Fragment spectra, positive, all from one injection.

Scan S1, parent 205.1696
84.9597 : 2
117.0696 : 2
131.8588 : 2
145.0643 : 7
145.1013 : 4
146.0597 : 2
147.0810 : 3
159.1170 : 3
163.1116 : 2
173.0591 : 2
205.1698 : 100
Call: Small ions: 159.1170 C12H15+, 145.1013 C11H13+, 117.0696 C9H9+. Elutes at 2.6 min.

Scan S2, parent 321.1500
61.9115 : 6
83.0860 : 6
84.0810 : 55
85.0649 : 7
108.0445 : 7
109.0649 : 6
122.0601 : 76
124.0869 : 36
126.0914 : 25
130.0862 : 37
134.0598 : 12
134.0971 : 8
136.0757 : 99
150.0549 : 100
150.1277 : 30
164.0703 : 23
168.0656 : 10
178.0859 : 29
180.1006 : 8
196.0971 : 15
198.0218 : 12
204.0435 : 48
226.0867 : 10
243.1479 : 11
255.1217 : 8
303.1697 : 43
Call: Small ions: 124.0869 C6H10N3+, 109.0649 C7H9O+, 108.0445 C6H6NO+, 85.0649 C5H9O+, 84.0810 C5H10N+, 83.0860 C6H11+. Possible markers: 84.0810 (lysine or pipecolate immonium). Elutes at 2.7 min.

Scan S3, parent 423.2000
84.0806 : 3
107.0487 : 6 "C7H7O+"
123.0437 : 3
131.0496 : 5 "C9H7O+"
133.0642 : 3
161.0602 : 4 "C10H9O2+"
163.0755 : 14 "C10H11O2+"
167.0702 : 100 "C9H11O3+"
168.0750 : 3
193.0854 : 25 "C11H13O3+"
256.1182 : 5
264.0764 : 3
316.1768 : 5
423.2002 : 14 "C22H31O8+ (precursor)"
Call: [M+H]+ of C22H30O8; best candidate, uncertain: 5,5'-Dimethoxysecoisolariciresinol, COc1cc(CC(CO)C(CO)Cc2cc(OC)c(O)c(OC)c2)cc(OC)c1O. Likely class: Dibenzylbutane lignans. (p = 0.53). Elutes at 2.8 min.
Possible structures for C22H30O8 [M+H]+ (probability): 5,5'-Dimethoxysecoisolariciresinol, COc1cc(CC(CO)C(CO)Cc2cc(OC)c(O)c(OC)c2)cc(OC)c1O (0.53) | COc1cc(CC(O)C(O)CC(O)CCc2cc(OC)c(O)c(OC)c2)ccc1O (0.04) | something else (0.43)

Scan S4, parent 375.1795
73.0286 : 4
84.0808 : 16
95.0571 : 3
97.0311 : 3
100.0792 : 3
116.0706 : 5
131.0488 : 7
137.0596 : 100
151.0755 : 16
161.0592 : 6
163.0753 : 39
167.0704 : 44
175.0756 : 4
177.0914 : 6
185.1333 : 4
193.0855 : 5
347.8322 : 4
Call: Small ions: 167.0704 C9H11O3+, 151.0755 C9H11O2+, 84.0808 C5H10N+. Possible markers: 84.0808 (lysine or pipecolate immonium). Elutes at 3.1 min.

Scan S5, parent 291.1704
55.0547 : 32 "C4H7+"
83.0855 : 52 "C6H11+"
105.0700 : 3
126.0912 : 100 "C7H12NO+"
138.0916 : 7 "C8H12NO+"
149.0953 : 4 "C10H13O+"
166.0860 : 44 "C9H12NO2+"
273.1832 : 5
Call: Best ion formula, uncertain: C16H23N2O3+. (p = 0.68). Elutes at 3.1 min.

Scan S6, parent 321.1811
55.0546 : 3
83.0856 : 13 "C6H11+"
108.0808 : 26 "C7H10N+"
126.0913 : 22 "C7H12NO+"
136.0755 : 13 "C8H10NO+"
167.0344 : 15 "C8H7O4+"
168.1022 : 14 "C9H14NO2+"
178.0872 : 3
196.0966 : 100 "C10H14NO3+"
233.1650 : 12 "C14H21N2O+ loss of C3H4O3"
261.1604 : 16 "C15H21N2O2+ loss of C2H4O2"
275.1736 : 4
303.1689 : 19
Call: Best ion formula, uncertain: C17H25N2O4+. (p = 0.81). Elutes at 3.2 min.

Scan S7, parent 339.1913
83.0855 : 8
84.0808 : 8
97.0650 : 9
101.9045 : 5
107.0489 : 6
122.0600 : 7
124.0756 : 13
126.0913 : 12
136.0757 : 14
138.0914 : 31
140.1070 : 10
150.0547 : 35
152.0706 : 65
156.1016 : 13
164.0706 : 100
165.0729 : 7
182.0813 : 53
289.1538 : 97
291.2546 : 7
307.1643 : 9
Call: Small ions: 156.1016 C8H14NO2+, 152.0706 C8H10NO2+, 140.1070 C8H14NO+, 138.0914 C8H12NO+, 136.0757 C8H10NO+, 126.0913 C7H12NO+, 124.0756 C7H10NO+, 122.0600 C7H8NO+, 107.0489 C7H7O+, 97.0650 C6H9O+, 84.0808 C5H10N+, 83.0855 C6H11+. Candidate ion formulas, none certain: C17H27N2O5+ 0.38. Elutes at 3.3 min.

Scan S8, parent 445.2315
72.0810 : 53 "C4H10N+"
73.0285 : 7 "C3H5O2+"
83.0855 : 5 "C6H11+"
86.0962 : 5 "C5H12N+"
87.0440 : 7 "C4H7O2+"
89.0597 : 37
111.1294 : 4
128.9591 : 5
133.0859 : 25
137.0594 : 48 "C8H9O2+"
152.0709 : 12 "C8H10NO2+"
179.0699 : 21 "C10H11O3+"
217.0452 : 5 "C7H9N2O6+"
220.0351 : 10
229.1327 : 5 "C14H17N2O+"
234.7300 : 5
250.1435 : 100 "C14H20NO3+"
267.1699 : 74 "C14H23N2O3+"
283.1431 : 5 "C17H19N2O2+"
301.1546 : 55 "C17H21N2O3+"
301.2923 : 4
302.1569 : 7
355.9957 : 5
399.0909 : 5
Call: [M+H]+ of C24H32N2O6; best candidate, uncertain: JBIR-94, COc1cc(CCC(=O)NCCCCNC(=O)CCc2ccc(O)c(OC)c2)ccc1O. (p = 0.64). Elutes at 3.4 min.
Possible structures for C24H32N2O6 [M+H]+ (probability): JBIR-94, COc1cc(CCC(=O)NCCCCNC(=O)CCc2ccc(O)c(OC)c2)ccc1O (0.64) | something else (0.36)

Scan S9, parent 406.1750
63.9421 : 3
116.0701 : 4 "C5H10NO2+"
130.0647 : 5 "C9H8N+"
144.0810 : 14 "C10H10N+"
167.0709 : 5 "C9H11O3+"
168.1016 : 12 "C9H14NO2+"
261.1018 : 100 "C17H13N2O+"
262.1057 : 6
287.1394 : 4
289.0970 : 13 "C18H13N2O2+"
293.1847 : 5
406.1759 : 87 "C23H24N3O4+ (precursor)"
Call: C23H24N3O4+; most likely C23H23N3O4 as [M+H]+. No structure assigned. Likely class: Carboxylic acids and derivatives. This scan alone may not settle the call. (p = 0.75). Elutes at 3.4 min.

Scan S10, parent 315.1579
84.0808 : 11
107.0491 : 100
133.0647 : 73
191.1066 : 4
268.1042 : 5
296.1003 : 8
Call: Small ions: 107.0491 C7H7O+, 84.0808 C5H10N+. Elutes at 3.4 min.

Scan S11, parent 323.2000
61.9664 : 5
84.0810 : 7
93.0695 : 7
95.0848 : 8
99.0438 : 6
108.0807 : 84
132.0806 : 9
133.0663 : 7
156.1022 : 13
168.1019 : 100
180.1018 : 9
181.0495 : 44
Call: Small ions: 132.0806 C9H10N+, 108.0807 C7H10N+, 99.0438 C5H7O2+, 95.0848 C7H11+, 93.0695 C7H9+, 84.0810 C5H10N+. Elutes at 3.4 min.

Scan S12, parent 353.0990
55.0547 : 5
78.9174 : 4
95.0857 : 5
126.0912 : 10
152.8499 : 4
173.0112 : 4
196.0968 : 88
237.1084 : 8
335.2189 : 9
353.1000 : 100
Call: The ion is C18H18NaO6+. Another ion of the same compound would help confirm this. Elutes at 3.4 min.

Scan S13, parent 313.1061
69.0338 : 5 "C4H5O+"
81.0336 : 12 "C5H5O+"
85.0284 : 5 "C4H5O2+"
105.0699 : 5 "C8H9+"
109.0285 : 6 "C6H5O2+"
151.0389 : 100 "C8H7O3+"
169.0495 : 5 "C8H9O4+"
204.0437 : 9
221.0958 : 4 "C16H13O+ loss of C2H4O4"
249.0910 : 7 "C17H13O2+ loss of CH2O2 + H2O"
267.1008 : 12 "C17H15O3+ loss of CH2O2"
267.1734 : 10
285.1843 : 4
295.0997 : 16
Call: C18H17O5+; most likely C18H16O5 as [M+H]+. No structure assigned. (p = 0.82). Elutes at 3.5 min.

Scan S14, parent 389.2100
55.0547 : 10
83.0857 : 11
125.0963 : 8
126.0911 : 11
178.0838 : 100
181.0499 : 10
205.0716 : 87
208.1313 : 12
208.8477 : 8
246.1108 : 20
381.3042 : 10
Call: Small ions: 126.0911 C7H12NO+, 125.0963 C8H13O+, 83.0857 C6H11+, 55.0547 C4H7+. Elutes at 3.7 min.

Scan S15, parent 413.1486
83.0854 : 3 "C6H11+"
107.0492 : 16 "C7H7O+"
151.0749 : 2 "C9H11O2+"
244.0565 : 2
261.1013 : 4 "C17H13N2O+"
288.1223 : 9
294.1106 : 3
299.2832 : 2
354.1176 : 2
367.1440 : 37 "C24H19N2O2+ loss of CH2O2"
368.1473 : 5
413.1488 : 100 "C25H21N2O4+ (precursor)"
Call: C25H21N2O4+; most likely C25H20N2O4 as [M+H]+. No structure assigned. (p = 0.72). Elutes at 3.8 min.

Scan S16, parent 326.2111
105.0698 : 100 "C8H9+"
326.2108 : 88 "C21H28NO2+ (precursor)"
Call: Best ion formula, uncertain: C21H28NO2+. (p = 0.68). Elutes at 3.8 min.

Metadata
Organism: Homo sapiens
MS platform: Q Exactive
Study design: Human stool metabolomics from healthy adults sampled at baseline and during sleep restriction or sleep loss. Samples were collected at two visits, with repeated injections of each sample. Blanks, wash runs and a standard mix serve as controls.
Treatment: sleep restriction/sleep loss
Material: stool
Extract: ethanol-water (9:1)
Method: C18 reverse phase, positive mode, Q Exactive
Time: visit 1
Data set: ONR Primary - Stool
